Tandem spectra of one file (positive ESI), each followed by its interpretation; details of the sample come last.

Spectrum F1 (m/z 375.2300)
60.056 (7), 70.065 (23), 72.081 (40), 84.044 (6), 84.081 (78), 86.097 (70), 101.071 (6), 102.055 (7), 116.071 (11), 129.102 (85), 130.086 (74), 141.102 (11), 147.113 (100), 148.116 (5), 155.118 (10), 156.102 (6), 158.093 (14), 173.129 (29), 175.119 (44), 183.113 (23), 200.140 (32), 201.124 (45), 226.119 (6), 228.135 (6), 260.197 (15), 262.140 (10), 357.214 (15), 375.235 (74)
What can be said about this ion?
By mass alone: 173.129 C8H17N2O2+, 158.093 C6H12N3O2+, 155.118 C8H15N2O+, 147.113 C6H15N2O2+, 141.102 C7H13N2O+, 130.086 C6H12NO2+, 129.102 C6H13N2O+, 116.071 C5H10NO2+, 102.055 C4H8NO2+, 101.071 C4H9N2O+, 86.097 C5H12N+, 84.081 C5H10N+, 84.044 C4H6NO+, 72.081 C4H10N+, 70.065 C4H8N+. Eluted at 0.3 min.

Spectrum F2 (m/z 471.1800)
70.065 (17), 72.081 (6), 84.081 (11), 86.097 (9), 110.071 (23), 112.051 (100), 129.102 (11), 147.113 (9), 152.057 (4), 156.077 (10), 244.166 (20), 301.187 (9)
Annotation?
By mass alone: 156.077 C6H10N3O2+, 147.113 C6H15N2O2+, 129.102 C6H13N2O+, 112.051 C4H6N3O+, 110.071 C5H8N3+, 86.097 C5H12N+, 84.081 C5H10N+, 72.081 C4H10N+, 70.065 C4H8N+. Eluted at 0.3 min.

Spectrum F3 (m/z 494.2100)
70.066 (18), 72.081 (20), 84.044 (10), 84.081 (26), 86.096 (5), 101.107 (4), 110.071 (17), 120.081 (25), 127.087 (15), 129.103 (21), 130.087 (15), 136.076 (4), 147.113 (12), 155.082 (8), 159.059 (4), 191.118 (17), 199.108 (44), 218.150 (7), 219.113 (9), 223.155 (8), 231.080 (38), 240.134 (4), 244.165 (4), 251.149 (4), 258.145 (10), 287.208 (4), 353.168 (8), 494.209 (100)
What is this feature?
By mass alone: 155.082 C7H11N2O2+, 147.113 C6H15N2O2+, 136.076 C8H10NO+, 130.087 C6H12NO2+, 129.103 C6H13N2O+, 127.087 C6H11N2O+, 120.081 C8H10N+, 110.071 C5H8N3+, 101.107 C5H13N2+, 86.096 C5H12N+, 84.081 C5H10N+, 84.044 C4H6NO+, 72.081 C4H10N+, 70.066 C4H8N+. Tentative formulas, best first: C27H32N3O4S+, score 0.27. Eluted at 0.4 min.

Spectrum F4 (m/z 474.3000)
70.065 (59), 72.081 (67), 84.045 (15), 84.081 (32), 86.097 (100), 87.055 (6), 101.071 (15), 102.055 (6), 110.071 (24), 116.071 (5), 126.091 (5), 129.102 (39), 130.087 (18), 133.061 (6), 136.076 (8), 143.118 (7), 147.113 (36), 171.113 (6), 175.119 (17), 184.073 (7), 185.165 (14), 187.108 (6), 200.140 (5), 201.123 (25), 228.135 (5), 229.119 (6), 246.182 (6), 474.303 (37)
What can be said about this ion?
By mass alone: 147.113 C6H15N2O2+, 143.118 C7H15N2O+, 136.076 C8H10NO+, 130.087 C6H12NO2+, 129.102 C6H13N2O+, 116.071 C5H10NO2+, 110.071 C5H8N3+, 102.055 C4H8NO2+, 101.071 C4H9N2O+, 87.055 C3H7N2O+, 86.097 C5H12N+, 84.081 C5H10N+, 84.045 C4H6NO+, 72.081 C4H10N+, 70.065 C4H8N+. Eluted at 0.6 min.

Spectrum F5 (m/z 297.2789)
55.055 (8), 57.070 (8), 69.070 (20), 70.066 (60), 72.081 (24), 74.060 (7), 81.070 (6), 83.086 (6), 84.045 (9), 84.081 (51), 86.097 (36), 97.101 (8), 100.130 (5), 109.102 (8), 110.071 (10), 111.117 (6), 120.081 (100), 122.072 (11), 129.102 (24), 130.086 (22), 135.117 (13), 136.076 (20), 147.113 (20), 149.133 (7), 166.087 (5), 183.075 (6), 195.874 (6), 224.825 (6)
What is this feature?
By mass alone: 111.117 C8H15+, 109.102 C8H13+, 97.101 C7H13+, 86.097 C5H12N+, 84.081 C5H10N+, 84.045 C4H6NO+, 83.086 C6H11+, 81.070 C6H9+, 74.060 C3H8NO+, 72.081 C4H10N+, 70.066 C4H8N+, 69.070 C5H9+, 57.070 C4H9+, 55.055 C4H7+. Eluted at 0.8 min.

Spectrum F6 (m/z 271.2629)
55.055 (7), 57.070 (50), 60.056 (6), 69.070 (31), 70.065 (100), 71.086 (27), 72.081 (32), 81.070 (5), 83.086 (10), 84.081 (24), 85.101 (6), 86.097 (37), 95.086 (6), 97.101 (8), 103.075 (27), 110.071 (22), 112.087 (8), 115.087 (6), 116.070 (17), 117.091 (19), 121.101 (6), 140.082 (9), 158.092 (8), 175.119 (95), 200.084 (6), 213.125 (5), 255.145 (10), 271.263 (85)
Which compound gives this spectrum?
By mass alone: 117.091 C6H13O2+, 103.075 C5H11O2+, 97.101 C7H13+, 85.101 C6H13+, 83.086 C6H11+, 71.086 C5H11+, 70.065 C4H8N+, 69.070 C5H9+, 57.070 C4H9+, 55.055 C4H7+. Eluted at 0.9 min.

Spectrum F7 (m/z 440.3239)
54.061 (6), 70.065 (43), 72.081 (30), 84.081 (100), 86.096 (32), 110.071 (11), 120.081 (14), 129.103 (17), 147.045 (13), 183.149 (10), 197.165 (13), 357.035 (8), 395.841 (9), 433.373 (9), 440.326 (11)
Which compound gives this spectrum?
By mass alone: 129.103 C6H13N2O+, 120.081 C8H10N+, 110.071 C5H8N3+, 86.096 C5H12N+, 84.081 C5H10N+, 72.081 C4H10N+, 70.065 C4H8N+. Tentative formulas, best first: C22H42N5O4+, score 0.08. Eluted at 1.0 min.

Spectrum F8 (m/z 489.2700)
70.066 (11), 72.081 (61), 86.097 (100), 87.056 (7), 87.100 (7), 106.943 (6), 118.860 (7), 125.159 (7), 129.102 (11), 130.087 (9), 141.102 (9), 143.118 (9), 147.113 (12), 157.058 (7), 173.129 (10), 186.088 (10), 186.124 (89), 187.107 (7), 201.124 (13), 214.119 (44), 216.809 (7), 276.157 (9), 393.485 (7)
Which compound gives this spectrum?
By mass alone: 147.113 C6H15N2O2+, 143.118 C7H15N2O+, 141.102 C7H13N2O+, 87.056 C3H7N2O+, 86.097 C5H12N+, 72.081 C4H10N+, 70.066 C4H8N+. Eluted at 1.7 min.

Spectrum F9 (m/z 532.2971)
68.913 (5), 70.066 (32, C4H8N+), 72.081 (70, C4H10N+), 74.060 (6, C3H8NO+), 84.045 (9, C4H6NO+), 84.081 (13, C5H10N+), 86.097 (100, C5H12N+), 102.055 (7, C4H8NO2+), 110.071 (11, C5H8N3+), 116.071 (12, C5H10NO2+), 128.986 (5), 129.102 (9, C6H13N2O+), 136.076 (7, C8H10NO+), 185.165 (8, C10H21N2O+), 201.088 (9, C8H13N2O4+), 201.124 (10, C9H17N2O3+), 215.140 (8, C10H19N2O3+), 251.770 (6), 268.167 (10, C13H22N3O3+), 271.141 (8, C11H19N4O4+), 356.442 (7)
Annotation?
Likely formula C23H41N5O9 ([M+H]+, ion C23H42N5O9+). Eluted at 2.0 min.

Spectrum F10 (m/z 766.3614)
70.066 (54, C4H8N+), 72.081 (54, C4H10N+), 74.060 (10, C3H8NO+), 84.045 (24, C4H6NO+), 84.081 (11, C5H10N+), 86.097 (48, C5H12N+), 101.071 (9, C4H9N2O+), 102.055 (26, C4H8NO2+), 110.072 (35, C5H8N3+), 118.086 (7, C5H12NO2+), 120.081 (24, C8H10N+), 129.102 (24, C6H13N2O+), 136.076 (100, C8H10NO+), 159.077 (11, C6H11N2O3+), 169.098 (9), 173.093 (34, C7H13N2O3+), 183.113 (10, C9H15N2O2+), 193.098 (62, C10H13N2O2+), 201.087 (47, C8H13N2O4+), 201.124 (14, C9H17N2O3+), 212.101 (8, C7H15N3NaO3+), 221.092 (21, C11H13N2O3+), 229.118 (8), 243.132 (8, C9H20N2NaO4+), 258.110 (25), 293.112 (10), 350.133 (9), 393.176 (12)
Which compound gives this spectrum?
Ion formula probably C32H53N7NaO13+. This ion alone may not settle the call. Eluted at 2.7 min.

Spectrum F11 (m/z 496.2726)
70.066 (88, C4H8N+), 72.081 (24, C4H10N+), 74.060 (6, C3H8NO+), 84.045 (8, C4H6NO+), 84.081 (11, C5H10N+), 86.097 (100, C5H12N+), 87.100 (6), 102.055 (5, C4H8NO2+), 110.071 (41, C5H8N3+), 120.081 (20, C8H10N+), 129.102 (9, C6H13N2O+), 130.086 (6, C6H12NO2+), 136.076 (65, C8H10NO+), 147.044 (5, C9H7O2+), 147.113 (7, C6H15N2O2+), 175.119 (7, C6H15N4O2+), 178.134 (6, C10H16N3+), 181.097 (9, C9H13N2O2+), 185.092 (5, C8H13N2O3+), 201.124 (5, C9H17N2O3+), 213.087 (10, C9H13N2O4+), 223.156 (13, C11H19N4O+), 251.150 (12), 312.131 (7, C12H18N5O5+ (C9H21NaO2 lost)), 339.665 (12), 340.166 (7, C19H22N3O3+ (C2H17N2NaO4 lost)), 466.242 (5), 496.276 (7, C21H39N5NaO7+ precursor)
Best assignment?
Ion formula probably C21H39N5NaO7+. This ion alone may not settle the call. Eluted at 2.9 min.

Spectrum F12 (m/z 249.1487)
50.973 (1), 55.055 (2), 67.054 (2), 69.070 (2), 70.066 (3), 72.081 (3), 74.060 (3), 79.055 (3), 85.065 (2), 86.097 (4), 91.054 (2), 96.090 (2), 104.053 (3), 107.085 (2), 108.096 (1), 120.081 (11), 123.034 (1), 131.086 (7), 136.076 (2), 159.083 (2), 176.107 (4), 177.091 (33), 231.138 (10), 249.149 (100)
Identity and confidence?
Mass differences fit H2O to 231.138. By mass alone: 131.086 C10H11+, 107.085 C8H11+, 86.097 C5H12N+, 79.055 C6H7+, 74.060 C3H8NO+, 72.081 C4H10N+, 70.066 C4H8N+, 67.054 C5H7+. Eluted at 3.1 min.

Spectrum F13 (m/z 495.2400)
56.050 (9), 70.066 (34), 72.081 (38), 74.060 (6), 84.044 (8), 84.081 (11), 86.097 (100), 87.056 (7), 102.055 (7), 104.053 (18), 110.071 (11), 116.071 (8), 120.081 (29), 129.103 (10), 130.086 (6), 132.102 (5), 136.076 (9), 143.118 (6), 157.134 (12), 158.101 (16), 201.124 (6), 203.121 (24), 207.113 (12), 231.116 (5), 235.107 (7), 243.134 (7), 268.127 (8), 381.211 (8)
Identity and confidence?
By mass alone: 157.134 C8H17N2O+, 143.118 C7H15N2O+, 136.076 C8H10NO+, 132.102 C6H14NO2+, 130.086 C6H12NO2+, 129.103 C6H13N2O+, 120.081 C8H10N+, 116.071 C5H10NO2+, 110.071 C5H8N3+, 102.055 C4H8NO2+, 87.056 C3H7N2O+, 86.097 C5H12N+, 84.081 C5H10N+, 84.044 C4H6NO+, 74.060 C3H8NO+, 72.081 C4H10N+, 70.066 C4H8N+, 56.050 C3H6N+. Eluted at 3.2 min.

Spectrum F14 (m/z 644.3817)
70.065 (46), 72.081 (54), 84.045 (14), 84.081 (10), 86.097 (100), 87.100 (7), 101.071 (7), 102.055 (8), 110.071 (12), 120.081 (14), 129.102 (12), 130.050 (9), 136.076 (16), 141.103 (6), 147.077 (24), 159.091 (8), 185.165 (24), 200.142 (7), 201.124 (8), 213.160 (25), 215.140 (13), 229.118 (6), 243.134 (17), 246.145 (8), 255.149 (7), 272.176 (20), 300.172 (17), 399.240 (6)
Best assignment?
By mass alone: 159.091 C10H11N2+, 147.077 C5H11N2O3+, 141.103 C7H13N2O+, 136.076 C8H10NO+, 130.050 C5H8NO3+, 129.102 C6H13N2O+, 120.081 C8H10N+, 110.071 C5H8N3+, 102.055 C4H8NO2+, 101.071 C4H9N2O+, 86.097 C5H12N+, 84.081 C5H10N+, 84.045 C4H6NO+, 72.081 C4H10N+, 70.065 C4H8N+. Eluted at 3.2 min.

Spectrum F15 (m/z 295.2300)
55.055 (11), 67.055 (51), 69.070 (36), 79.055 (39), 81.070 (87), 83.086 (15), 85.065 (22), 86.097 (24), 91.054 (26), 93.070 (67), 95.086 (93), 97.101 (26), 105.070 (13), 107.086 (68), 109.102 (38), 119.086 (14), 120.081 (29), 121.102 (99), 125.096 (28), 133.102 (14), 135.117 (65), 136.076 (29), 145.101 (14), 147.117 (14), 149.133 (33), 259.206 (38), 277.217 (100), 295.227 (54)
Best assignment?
By mass alone: 95.086 C7H11+, 93.070 C7H9+, 91.054 C7H7+, 86.097 C5H12N+, 85.065 C5H9O+, 83.086 C6H11+, 81.070 C6H9+, 79.055 C6H7+, 69.070 C5H9+, 67.055 C5H7+, 55.055 C4H7+. Eluted at 3.6 min.

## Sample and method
Organism or sample type: Mus musculus
Instrument: Q Exactive
This injection: material: caecum; method: reverse phase C18, positive ESI, Q Exactive; extract: methanol-water (1:1)
Title: ABX 3D Mouse Plates 1-16
MassIVE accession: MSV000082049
